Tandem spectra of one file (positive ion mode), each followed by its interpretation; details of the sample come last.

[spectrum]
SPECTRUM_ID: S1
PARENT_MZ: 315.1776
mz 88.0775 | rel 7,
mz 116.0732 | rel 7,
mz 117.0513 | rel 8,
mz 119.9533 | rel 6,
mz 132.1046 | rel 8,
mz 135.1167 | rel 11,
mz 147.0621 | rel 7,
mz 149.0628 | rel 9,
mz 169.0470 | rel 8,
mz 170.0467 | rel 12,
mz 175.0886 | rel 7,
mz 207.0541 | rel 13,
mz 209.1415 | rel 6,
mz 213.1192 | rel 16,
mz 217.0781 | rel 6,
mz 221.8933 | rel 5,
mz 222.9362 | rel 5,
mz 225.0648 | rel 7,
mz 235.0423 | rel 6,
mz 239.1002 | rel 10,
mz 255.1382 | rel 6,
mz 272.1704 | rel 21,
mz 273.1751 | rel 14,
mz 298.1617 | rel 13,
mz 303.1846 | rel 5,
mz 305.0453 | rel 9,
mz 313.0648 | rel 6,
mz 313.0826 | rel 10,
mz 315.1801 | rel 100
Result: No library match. No confident formula. Precursor loses HNCO to 272.1704. Low-mass fragments fit 135.1167 C10H15+. Retention 0.5 min.

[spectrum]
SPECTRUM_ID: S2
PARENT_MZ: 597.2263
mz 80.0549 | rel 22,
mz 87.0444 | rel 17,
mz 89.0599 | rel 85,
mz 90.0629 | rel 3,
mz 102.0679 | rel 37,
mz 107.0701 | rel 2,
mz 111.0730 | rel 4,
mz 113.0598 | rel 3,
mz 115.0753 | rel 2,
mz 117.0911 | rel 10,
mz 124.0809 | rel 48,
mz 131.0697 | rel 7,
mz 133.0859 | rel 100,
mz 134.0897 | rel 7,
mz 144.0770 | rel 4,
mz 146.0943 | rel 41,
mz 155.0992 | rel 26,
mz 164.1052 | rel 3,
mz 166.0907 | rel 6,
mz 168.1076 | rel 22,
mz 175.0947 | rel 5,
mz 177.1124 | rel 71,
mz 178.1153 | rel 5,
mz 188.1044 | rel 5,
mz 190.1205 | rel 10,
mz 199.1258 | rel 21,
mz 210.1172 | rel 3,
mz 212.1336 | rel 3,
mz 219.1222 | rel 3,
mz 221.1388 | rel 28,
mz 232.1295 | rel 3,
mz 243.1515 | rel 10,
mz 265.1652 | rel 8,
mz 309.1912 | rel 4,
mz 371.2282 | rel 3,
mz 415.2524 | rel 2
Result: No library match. No confident formula. Low-mass fragments fit 117.0911 C6H13O2+, 89.0599 C4H9O2+, 87.0444 C4H7O2+. Often a marker: 89.0599 (polyethylene glycol unit); isomers are possible. Retention 4.5 min.

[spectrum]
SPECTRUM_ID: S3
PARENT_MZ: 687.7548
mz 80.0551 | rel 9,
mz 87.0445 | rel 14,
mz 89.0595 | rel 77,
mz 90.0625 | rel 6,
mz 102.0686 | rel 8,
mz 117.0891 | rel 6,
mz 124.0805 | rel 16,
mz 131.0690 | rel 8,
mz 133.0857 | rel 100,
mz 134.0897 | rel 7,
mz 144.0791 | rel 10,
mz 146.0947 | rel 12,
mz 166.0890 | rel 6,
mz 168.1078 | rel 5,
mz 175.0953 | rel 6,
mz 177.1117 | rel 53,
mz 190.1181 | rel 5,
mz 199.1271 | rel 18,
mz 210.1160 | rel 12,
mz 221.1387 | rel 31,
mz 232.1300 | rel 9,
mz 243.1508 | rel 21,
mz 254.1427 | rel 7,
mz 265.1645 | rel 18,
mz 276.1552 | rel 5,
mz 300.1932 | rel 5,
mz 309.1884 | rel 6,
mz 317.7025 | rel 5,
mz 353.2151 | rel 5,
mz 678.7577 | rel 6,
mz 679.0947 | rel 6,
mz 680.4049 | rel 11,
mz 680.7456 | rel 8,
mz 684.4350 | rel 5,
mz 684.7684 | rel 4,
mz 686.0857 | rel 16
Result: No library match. No confident formula. Low-mass fragments fit 89.0595 C4H9O2+, 87.0445 C4H7O2+. Often a marker: 89.0595 (polyethylene glycol unit); isomers are possible. Retention 4.0 min.

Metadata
Species: Homo sapiens
MS platform: maXis
Study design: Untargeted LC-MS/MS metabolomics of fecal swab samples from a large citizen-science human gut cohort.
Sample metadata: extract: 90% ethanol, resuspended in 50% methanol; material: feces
Project: AmericanGut3K dataset
